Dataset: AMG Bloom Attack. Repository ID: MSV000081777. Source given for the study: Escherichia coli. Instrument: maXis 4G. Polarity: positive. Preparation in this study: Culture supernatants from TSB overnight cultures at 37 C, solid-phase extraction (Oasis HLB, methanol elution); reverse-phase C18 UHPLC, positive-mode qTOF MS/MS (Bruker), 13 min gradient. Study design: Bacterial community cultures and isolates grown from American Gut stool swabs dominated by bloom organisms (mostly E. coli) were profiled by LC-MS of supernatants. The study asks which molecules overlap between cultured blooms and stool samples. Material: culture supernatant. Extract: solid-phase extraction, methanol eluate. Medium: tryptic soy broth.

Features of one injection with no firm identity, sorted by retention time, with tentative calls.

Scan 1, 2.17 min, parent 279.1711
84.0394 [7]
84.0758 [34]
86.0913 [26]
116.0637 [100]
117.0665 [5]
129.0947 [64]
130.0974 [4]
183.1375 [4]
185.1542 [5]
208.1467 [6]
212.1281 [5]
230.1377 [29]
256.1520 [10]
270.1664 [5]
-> Best ion formula, uncertain: C15H23N2O3+. A better scan would help confirm this. Some main peaks are unassigned, so the spectrum may be mixed.

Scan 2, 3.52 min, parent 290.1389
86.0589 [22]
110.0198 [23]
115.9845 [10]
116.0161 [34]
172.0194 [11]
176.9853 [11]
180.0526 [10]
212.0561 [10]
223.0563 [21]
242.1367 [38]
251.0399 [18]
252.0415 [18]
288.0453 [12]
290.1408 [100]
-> Neutral losses: CH4S to 242.1367. Fragments with one fitting formula: 86.0589 C4H8NO+.

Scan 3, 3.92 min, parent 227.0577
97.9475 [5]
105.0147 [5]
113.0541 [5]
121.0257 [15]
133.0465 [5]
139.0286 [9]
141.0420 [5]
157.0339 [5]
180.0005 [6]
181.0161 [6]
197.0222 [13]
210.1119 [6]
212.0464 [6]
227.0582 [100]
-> Neutral losses: C2H6O to 181.0161.

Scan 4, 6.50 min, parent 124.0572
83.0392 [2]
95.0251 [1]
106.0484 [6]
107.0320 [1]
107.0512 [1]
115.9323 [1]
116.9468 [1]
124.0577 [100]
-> Fragments with one fitting formula: 107.0320 C3H7O4+, 106.0484 C3H8NO3+.

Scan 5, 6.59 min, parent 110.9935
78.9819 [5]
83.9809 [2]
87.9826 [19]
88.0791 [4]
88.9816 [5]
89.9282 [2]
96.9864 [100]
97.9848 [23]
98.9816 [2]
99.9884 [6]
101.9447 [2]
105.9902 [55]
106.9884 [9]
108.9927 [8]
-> Likely inorganic or metal-containing ion. Confidence 0.80.

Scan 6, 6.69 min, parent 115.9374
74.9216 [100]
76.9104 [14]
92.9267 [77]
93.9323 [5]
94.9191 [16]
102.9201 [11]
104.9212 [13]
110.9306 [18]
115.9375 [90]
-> Likely inorganic or metal-containing ion. Confidence 0.80.

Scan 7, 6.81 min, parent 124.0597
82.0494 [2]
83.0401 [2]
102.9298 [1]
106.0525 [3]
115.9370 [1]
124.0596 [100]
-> Best ion formula, uncertain: C3H10NO4+. A better scan would help confirm this.

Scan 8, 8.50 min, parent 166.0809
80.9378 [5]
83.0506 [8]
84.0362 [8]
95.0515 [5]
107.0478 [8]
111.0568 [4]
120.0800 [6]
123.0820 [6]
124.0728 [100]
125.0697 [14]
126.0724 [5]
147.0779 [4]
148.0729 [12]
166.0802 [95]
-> Formula candidates: C4H12N3O4+ (score 0.14, explains 25%).

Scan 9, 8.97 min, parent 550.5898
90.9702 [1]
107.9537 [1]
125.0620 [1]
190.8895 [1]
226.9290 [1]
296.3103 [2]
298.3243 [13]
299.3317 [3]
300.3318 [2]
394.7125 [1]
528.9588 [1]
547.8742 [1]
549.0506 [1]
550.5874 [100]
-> Formula candidates: C37H76NO+ (score 0.14, explains 28%).

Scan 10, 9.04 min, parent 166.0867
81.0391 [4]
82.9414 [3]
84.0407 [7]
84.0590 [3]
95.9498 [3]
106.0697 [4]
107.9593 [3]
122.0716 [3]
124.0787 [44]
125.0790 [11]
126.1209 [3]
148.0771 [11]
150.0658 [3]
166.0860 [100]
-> Composition C9H12NO2+; not identified further.

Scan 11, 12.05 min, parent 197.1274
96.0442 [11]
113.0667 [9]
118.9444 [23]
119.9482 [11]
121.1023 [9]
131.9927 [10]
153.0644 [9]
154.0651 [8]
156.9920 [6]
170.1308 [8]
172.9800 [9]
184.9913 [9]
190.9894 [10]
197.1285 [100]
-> Best ion formula, uncertain: C10H17N2O2+. A better scan would help confirm this.
